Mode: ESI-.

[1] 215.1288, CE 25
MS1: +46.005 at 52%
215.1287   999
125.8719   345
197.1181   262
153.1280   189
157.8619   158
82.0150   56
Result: Ion C11H19O4-, likely [M-H]- of C11H20O4; structure open. Eluted at 773 s.

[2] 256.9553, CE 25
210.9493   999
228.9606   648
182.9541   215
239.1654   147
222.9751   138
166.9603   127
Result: Reads as inorganic or metal-containing ion. Confidence 0.80. The spectrum may be mixed. Eluted at 773 s.

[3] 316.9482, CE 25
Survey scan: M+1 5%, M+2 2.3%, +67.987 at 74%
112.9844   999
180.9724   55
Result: Reads as inorganic or metal-containing ion. This scan alone may not settle the call. Confidence 0.78. Eluted at 774 s.

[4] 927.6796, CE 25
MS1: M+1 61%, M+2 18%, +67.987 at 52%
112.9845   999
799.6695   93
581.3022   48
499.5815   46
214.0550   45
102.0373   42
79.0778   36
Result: Tentative composition C49H97N2NaO10P-. Another ion of the same compound would help confirm this. Eluted at 774 s.

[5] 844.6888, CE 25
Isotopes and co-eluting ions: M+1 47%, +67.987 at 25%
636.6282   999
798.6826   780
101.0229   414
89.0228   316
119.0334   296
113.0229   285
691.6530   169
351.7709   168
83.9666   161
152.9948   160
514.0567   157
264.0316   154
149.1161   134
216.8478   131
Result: Tentative composition C48H94NO10-. This scan alone may not settle the call. Much of the strong signal is not assigned to this ion. Eluted at 776 s.

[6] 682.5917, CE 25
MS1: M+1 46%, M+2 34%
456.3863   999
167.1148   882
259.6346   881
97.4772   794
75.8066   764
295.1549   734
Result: Tentative composition C42H81ClNO3-. Another ion of the same compound would help confirm this. Much of the strong signal is not assigned to this ion. Eluted at 777 s.

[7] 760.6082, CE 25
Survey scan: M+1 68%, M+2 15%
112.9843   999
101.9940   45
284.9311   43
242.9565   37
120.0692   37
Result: Tentative composition C44H83NNaO7-. Another ion of the same compound would help confirm this. Eluted at 778 s.

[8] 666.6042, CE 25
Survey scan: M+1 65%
620.5976   999 C40H78NO3-
241.2178   392 C15H29O2-
152.9952   246
364.3591   213 C24H46NO-
288.2926   172
395.2201   146
377.2101   142
78.9570   141
590.5903   125
380.3523   110 C24H46NO2-
174.9567   89
609.4874   82
443.7969   80
426.7399   77
Result: The ion is C41H80NO5-. Likely class: Sphingolipids. This scan alone may not settle the call. Confidence 0.98. Eluted at 779 s.

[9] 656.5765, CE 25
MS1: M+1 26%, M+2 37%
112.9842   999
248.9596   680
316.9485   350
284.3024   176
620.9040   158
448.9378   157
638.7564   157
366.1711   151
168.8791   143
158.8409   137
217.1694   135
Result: Reads as inorganic or metal-containing ion. Confidence 0.80. Eluted at 779 s.

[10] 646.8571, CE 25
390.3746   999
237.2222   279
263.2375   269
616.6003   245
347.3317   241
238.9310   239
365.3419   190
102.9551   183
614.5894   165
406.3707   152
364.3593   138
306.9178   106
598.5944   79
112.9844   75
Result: Reads as inorganic or metal-containing ion. This scan alone may not settle the call. Confidence 0.78. The spectrum may be mixed. Eluted at 780 s.

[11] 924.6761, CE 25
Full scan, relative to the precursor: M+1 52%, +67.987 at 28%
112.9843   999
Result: Tentative composition C50H95NNaO12-. Another ion of the same compound would help confirm this. Eluted at 780 s.

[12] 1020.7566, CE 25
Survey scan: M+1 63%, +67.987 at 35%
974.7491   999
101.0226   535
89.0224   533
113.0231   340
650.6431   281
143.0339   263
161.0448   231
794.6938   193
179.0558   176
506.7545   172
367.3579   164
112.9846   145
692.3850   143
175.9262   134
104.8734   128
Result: The ion is C55H106NO15-. Eluted at 780 s.

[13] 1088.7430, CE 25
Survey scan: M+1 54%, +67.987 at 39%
112.9846   999 C2H2NaO4-
493.2273   184 C20H38NaO12-
641.4235   183 C33H62NaO10-
769.1036   163
510.5291   161
360.2214   154
334.6955   145
164.1003   138
Result: Tentative composition C56H107NNaO17-. Another ion of the same compound would help confirm this. Confidence 0.79. Eluted at 781 s.

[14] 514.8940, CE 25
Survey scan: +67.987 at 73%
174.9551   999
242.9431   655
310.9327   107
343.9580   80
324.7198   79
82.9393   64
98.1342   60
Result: Reads as inorganic or metal-containing ion. Confidence 0.80. Eluted at 781 s.

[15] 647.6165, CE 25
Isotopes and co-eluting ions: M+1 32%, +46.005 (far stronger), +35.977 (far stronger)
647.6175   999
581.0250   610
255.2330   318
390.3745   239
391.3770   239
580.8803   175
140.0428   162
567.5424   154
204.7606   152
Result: The ion is C42H80NO3-. The selected precursor is its M+1 isotope peak. Eluted at 781 s.

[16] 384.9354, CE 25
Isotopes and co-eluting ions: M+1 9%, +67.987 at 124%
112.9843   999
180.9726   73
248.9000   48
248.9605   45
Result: Likely salt cluster ion: C6O6F9Na2-. Confidence 0.96. Eluted at 782 s.

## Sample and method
Source: Homo sapiens
MS platform: Thermo Q Exactive Orbitrap
Sample metadata: blank or medium control
Sample: extract: methanol-chloroform lipid extraction; material: renal cancer cells; method: negative ion mode; medium: DMEM with 10% fetal bovine serum; strain: RCC4; genotype: control shRNA (shNC)
Title: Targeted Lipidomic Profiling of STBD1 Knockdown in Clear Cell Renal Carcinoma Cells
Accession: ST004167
